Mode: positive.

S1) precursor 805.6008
[57.0705,3] [C4H9+] [59.0498,1] [C3H7O+] [60.0639,1] [67.0548,2] [C5H7+] [69.0705,2] [C5H9+] [71.0861,1] [C5H11+] [74.0970,16] [79.0546,1] [C6H7+] [81.0704,4] [C6H9+] [83.0859,2] [C6H11+] [85.0290,1] [C4H5O2+] [85.1017,1] [C6H13+] [93.0702,1] [C7H9+] [95.0862,3] [C7H11+] [97.1014,1] [C7H13+] [107.0858,1] [C8H11+] [109.1014,3] [C8H13+] [119.0856,1] [C9H11+] [121.1013,2] [123.1177,1] [133.1013,1] [135.1170,2] [145.1014,1] [147.1174,1] [161.1324,1] [C12H17+] [163.1482,1] [C12H19+] [173.1331,1] [C13H17+] [189.1635,1] [C14H21+] [191.1802,1] [C14H23+] [303.3120,1] [303.3440,1] [306.2891,1] [411.3629,1] [C29H47O+] [440.4968,1] [507.3187,1] [805.6008,100] [precursor]
C42H86NaO12+; most likely C42H86O12 as [M+Na]+. No structure assigned. Another ion of the same compound would help confirm this. tR 673 s.

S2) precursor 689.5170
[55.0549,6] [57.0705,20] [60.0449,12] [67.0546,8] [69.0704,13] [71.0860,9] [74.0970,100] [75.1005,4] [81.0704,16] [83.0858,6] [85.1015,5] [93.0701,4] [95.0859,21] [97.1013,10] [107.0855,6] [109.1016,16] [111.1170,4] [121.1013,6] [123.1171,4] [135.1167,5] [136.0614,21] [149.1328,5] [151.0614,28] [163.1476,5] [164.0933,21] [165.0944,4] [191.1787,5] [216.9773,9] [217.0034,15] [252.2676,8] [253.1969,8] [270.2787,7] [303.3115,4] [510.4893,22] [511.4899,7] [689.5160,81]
Ion formula C36H74NaO10+; adduct and structure open. Another ion of the same compound would help confirm this. tR 663 s.

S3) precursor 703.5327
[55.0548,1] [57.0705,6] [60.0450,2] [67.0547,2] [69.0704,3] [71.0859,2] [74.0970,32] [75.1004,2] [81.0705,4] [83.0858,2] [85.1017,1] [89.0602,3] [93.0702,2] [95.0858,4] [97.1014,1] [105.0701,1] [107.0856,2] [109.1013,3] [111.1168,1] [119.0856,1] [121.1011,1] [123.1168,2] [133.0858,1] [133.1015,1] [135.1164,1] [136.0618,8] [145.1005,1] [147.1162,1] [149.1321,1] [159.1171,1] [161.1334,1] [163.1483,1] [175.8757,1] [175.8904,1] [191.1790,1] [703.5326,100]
Ion formula C37H76NaO10+; adduct and structure open. Another ion of the same compound would help confirm this. tR 669 s.

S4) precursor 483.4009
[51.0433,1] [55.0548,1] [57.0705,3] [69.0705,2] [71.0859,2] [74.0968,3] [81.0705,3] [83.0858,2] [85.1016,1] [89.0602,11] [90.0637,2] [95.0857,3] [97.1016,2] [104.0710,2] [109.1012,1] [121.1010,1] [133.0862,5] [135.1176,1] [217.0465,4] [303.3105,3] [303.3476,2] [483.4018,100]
By mass alone: 109.1012 C8H13+, 104.0710 C4H10NO2+, 97.1016 C7H13+, 95.0857 C7H11+, 89.0602 C4H9O2+, 85.1016 C6H13+, 83.0858 C6H11+, 74.0968 C4H12N+, 71.0859 C5H11+. Commonly read as 89.0602 (polyethylene glycol unit), though other structures fit. tR 670 s.

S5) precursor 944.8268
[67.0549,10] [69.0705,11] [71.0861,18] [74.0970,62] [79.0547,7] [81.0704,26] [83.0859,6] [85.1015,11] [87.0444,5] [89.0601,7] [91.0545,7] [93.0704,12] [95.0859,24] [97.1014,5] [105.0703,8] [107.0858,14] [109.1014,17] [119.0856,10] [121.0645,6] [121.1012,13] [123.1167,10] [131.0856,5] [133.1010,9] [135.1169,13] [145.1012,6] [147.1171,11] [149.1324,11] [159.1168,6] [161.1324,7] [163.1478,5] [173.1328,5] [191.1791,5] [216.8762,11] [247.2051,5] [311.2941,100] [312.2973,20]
By mass alone: 173.1328 C13H17+, 163.1478 C12H19+, 161.1324 C12H17+, 149.1324 C11H17+, 121.0645 C8H9O+, 119.0856 C9H11+, 109.1014 C8H13+, 107.0858 C8H11+, 105.0703 C8H9+, 97.1014 C7H13+, 95.0859 C7H11+, 93.0704 C7H9+, 91.0545 C7H7+, 89.0601 C4H9O2+, 85.1015 C6H13+, 83.0859 C6H11+, 81.0704 C6H9+, 79.0547 C6H7+, 74.0970 C4H12N+. tR 664 s.

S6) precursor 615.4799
[55.0549,3] [C4H7+] [57.0705,13] [C4H9+] [60.0450,2] [67.0547,4] [C5H7+] [69.0704,6] [C5H9+] [71.0860,6] [C5H11+] [74.0970,34] [79.0546,2] [C6H7+] [81.0701,9] [C6H9+] [83.0858,6] [C6H11+] [85.1016,4] [C6H13+] [89.0602,12] [90.0637,2] [93.0701,3] [C7H9+] [95.0857,8] [C7H11+] [97.1015,4] [C7H13+] [107.0858,4] [C8H11+] [109.1014,6] [C8H13+] [111.0803,2] [C7H11O+] [111.1168,2] [C8H15+] [119.0853,3] [C9H11+] [120.0810,3] [121.1014,5] [123.1169,4] [133.0858,7] [133.1016,2] [135.1167,5] [149.1325,3] [C11H17+] [165.0208,3] [168.1017,2] [173.1317,3] [C13H17+] [191.1793,3] [C14H23+] [216.7908,13] [303.3238,3] [375.2559,4] [615.4796,100] [precursor]
C33H68NaO8+; most likely C33H68O8 as [M+Na]+. No structure assigned. Class: Organooxygen compounds. Another ion of the same compound would help confirm this. tR 674 s.

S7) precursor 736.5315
[57.0705,7] [C4H9+] [67.0548,1] [69.0705,1] [71.0862,2] [C5H11+] [74.0970,34] [C4H12N+] [75.1003,1] [81.0703,2] [C6H9+] [81.9462,2] [83.0860,1] [85.1018,1] [86.0968,1] [95.0861,2] [C7H11+] [97.1014,1] [107.0859,1] [109.1014,1] [113.0214,1] [119.0858,1] [121.1015,1] [135.1173,1] [184.1251,1] [185.0423,2] [C6H10NaO5+] [191.1801,1] [303.3348,1] [306.2402,1] [320.2570,2] [C18H35NNaO2+] [383.1396,1] [439.2049,2] [482.3102,3] [C24H45NNaO7+] [495.2655,2] [496.3257,1] [551.3308,1] [556.4770,1] [574.4841,1] [607.3942,1] [736.5326,100] [precursor]
A weak lead: HexCer 34:2;O3, C40H75NO9, [M+Na]+. Another ion of the same compound would help confirm this. tR 666 s.

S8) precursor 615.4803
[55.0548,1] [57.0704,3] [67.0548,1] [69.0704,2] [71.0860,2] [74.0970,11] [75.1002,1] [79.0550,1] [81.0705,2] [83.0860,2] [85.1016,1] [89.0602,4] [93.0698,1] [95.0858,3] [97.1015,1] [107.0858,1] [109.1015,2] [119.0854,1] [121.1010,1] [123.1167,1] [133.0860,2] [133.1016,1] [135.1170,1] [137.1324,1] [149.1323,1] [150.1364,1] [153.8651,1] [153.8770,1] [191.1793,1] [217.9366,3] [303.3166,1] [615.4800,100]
By mass alone: 149.1323 C11H17+, 137.1324 C10H17+, 119.0854 C9H11+, 109.1015 C8H13+, 107.0858 C8H11+, 97.1015 C7H13+, 95.0858 C7H11+, 93.0698 C7H9+, 89.0602 C4H9O2+, 85.1016 C6H13+, 83.0860 C6H11+, 71.0860 C5H11+, 69.0704 C5H9+, 57.0704 C4H9+. Commonly read as 89.0602 (polyethylene glycol unit), though other structures fit. tR 663 s.

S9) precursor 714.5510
[55.0549,6] [C4H7+] [56.0502,11] [C3H6N+] [57.0706,8] [C4H9+] [60.0450,9] [C2H6NO+] [67.0549,9] [C5H7+] [69.0704,13] [C5H9+] [71.0861,4] [C5H11+] [74.0970,13] [C4H12N+] [79.0547,9] [C6H7+] [81.0704,12] [C6H9+] [82.0657,4] [C5H8N+] [83.0860,9] [C6H11+] [91.0546,5] [C7H7+] [93.0703,8] [C7H9+] [94.0656,10] [C6H8N+] [95.0859,11] [C7H11+] [96.0813,10] [C6H10N+] [97.1015,7] [C7H13+] [105.0702,7] [C8H9+] [107.0858,7] [C8H11+] [108.0812,7] [C7H10N+] [109.1013,6] [C8H13+] [119.0856,7] [C9H11+] [121.1013,8] [133.1011,7] [135.1169,6] [147.1166,5] [245.2262,8] [C18H29+] [250.2529,7] [C17H32N+] [262.2527,100] [C18H32N+] [263.2563,22] [272.2579,7] [C16H34NO2+] [276.2684,18] [C19H34N+] [277.2721,4] [280.2632,8] [C18H34NO+] [516.4764,5]
A weak lead: HexCer 34:2;O3, C40H75NO9, [M+H]+. tR 668 s.

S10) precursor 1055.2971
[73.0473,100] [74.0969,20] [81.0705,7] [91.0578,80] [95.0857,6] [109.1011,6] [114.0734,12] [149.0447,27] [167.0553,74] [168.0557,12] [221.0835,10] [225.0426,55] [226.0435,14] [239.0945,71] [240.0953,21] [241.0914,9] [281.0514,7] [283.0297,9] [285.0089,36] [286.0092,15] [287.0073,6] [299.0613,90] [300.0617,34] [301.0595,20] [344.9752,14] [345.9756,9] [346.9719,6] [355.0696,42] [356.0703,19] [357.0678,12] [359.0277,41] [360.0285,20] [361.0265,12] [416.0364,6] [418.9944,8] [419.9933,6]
Reads as siloxane background ion. tR 672 s.

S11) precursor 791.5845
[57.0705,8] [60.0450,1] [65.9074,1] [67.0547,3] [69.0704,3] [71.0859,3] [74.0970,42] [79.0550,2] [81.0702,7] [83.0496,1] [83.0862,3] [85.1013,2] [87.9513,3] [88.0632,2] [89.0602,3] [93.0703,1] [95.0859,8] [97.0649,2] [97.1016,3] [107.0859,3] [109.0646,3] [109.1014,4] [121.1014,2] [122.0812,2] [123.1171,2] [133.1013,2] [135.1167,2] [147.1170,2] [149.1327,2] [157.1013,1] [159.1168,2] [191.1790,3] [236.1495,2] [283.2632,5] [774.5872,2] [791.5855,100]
Ion formula probably C41H84NaO12+. Another ion of the same compound would help confirm this. tR 667 s.

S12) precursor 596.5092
[55.0548,4] [C4H7+] [57.0705,23] [C4H9+] [59.0496,3] [60.0451,5] [67.0548,7] [C5H7+] [69.0704,11] [C5H9+] [70.0656,8] [71.0861,12] [C5H11+] [74.0970,100] [75.1001,4] [76.0397,9] [81.0706,10] [C6H9+] [83.0860,5] [C6H11+] [85.1015,7] [C6H13+] [89.0601,24] [93.0703,4] [95.0859,14] [C7H11+] [97.1014,7] [C7H13+] [107.0856,5] [C8H11+] [109.1015,10] [C8H13+] [111.1175,3] [115.0866,3] [121.1010,5] [123.1168,4] [133.0856,10] [135.1167,4] [137.1328,4] [147.1158,2] [149.1324,3] [163.1476,3] [177.1128,3] [211.1119,4] [217.8294,8] [217.8566,6] [564.8382,2]
Ion formula probably C32H70NO8+. A better scan would help confirm this. tR 664 s.

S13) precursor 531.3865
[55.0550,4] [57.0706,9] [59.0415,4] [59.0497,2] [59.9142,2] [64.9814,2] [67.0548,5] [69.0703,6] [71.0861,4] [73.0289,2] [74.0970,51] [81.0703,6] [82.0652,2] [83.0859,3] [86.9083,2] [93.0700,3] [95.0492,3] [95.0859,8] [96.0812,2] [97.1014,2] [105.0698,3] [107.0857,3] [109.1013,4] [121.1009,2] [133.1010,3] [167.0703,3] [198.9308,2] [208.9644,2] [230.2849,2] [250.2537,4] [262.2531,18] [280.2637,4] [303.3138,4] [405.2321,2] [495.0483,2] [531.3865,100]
Ion formula C27H56NaO8+; adduct and structure open. Another ion of the same compound would help confirm this. tR 670 s.

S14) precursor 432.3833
[57.0705,4] [C4H9+] [63.9844,1] [69.0705,2] [C5H9+] [71.0860,2] [C5H11+] [74.0967,3] [C4H12N+] [81.0700,2] [C6H9+] [83.0857,2] [C6H11+] [85.1017,1] [88.9352,1] [92.0499,43] [C6H6N+] [93.0526,3] [93.0583,2] [95.0857,4] [C7H11+] [109.1011,2] [C8H13+] [110.0603,11] [C6H8NO+] [193.8379,1] [219.9344,2] [423.3631,1] [432.3831,100] [precursor]
A weak lead: FA 22:0 ester of 3-pyridinemethanol, C28H49NO2, [M+H]+. tR 663 s.

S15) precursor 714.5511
[55.0549,6] [C4H7+] [56.0501,6] [C3H6N+] [57.0705,16] [C4H9+] [60.0450,9] [C2H6NO+] [67.0548,12] [C5H7+] [69.0704,14] [C5H9+] [71.0861,10] [C5H11+] [74.0969,45] [C4H12N+] [79.0547,9] [C6H7+] [81.0704,17] [C6H9+] [83.0860,9] [C6H11+] [85.1015,5] [C6H13+] [89.0601,5] [93.0703,8] [C7H9+] [94.0655,9] [C6H8N+] [95.0859,18] [C7H11+] [96.0811,5] [C6H10N+] [97.1015,8] [C7H13+] [105.0699,5] [C8H9+] [107.0857,8] [C8H11+] [109.1013,9] [C8H13+] [119.0854,7] [C9H11+] [121.1012,10] [123.1169,5] [133.1016,6] [135.1169,8] [136.0614,5] [C4H10NO4+] [149.1323,4] [C11H17+] [216.8223,9] [245.2255,6] [250.2527,10] [C17H32N+] [262.2527,100] [C18H32N+] [263.2562,21] [276.2688,6] [C19H34N+] [280.2631,8] [C18H34NO+] [516.4745,5]
A weak lead: HexCer 34:2;O3, C40H75NO9, [M+H]+. tR 673 s.

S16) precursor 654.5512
[55.0549,4] [57.0341,4] [57.0705,100] [C4H9+] [58.0657,6] [58.0740,6] [59.0498,44] [C3H7O+] [69.0704,11] [C5H9+] [71.0861,99] [C5H11+] [72.0894,5] [74.0970,56] [81.0703,8] [C6H9+] [83.0859,9] [C6H11+] [85.1017,65] [C6H13+] [86.1050,4] [87.0444,3] [89.0602,26] [93.0704,3] [95.0859,8] [C7H11+] [97.1015,9] [C7H13+] [99.1170,9] [C7H15+] [107.0857,4] [109.1013,6] [C8H13+] [111.1170,4] [113.1326,5] [C8H17+] [117.0913,10] [C6H13O2+] [119.0862,4] [127.1486,3] [133.0860,9] [135.1163,4] [177.1119,4] [191.1790,4] [C14H23+] [195.1225,4] [C8H19O5+] [211.2405,4] [217.9550,7] [217.9807,3] [411.3594,3]
Ion formula probably C35H76NO9+. tR 671 s.

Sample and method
Source given for the study: environmental samples
Instrument: Q Exactive HF
Preparation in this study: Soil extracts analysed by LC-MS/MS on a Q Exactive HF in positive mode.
Method: positive mode LC-MS/MS, Q Exactive HF
Material: forest soil
Setting: forest
Data set: Tuebingen Forest Soil Meta-Metabolome
Repository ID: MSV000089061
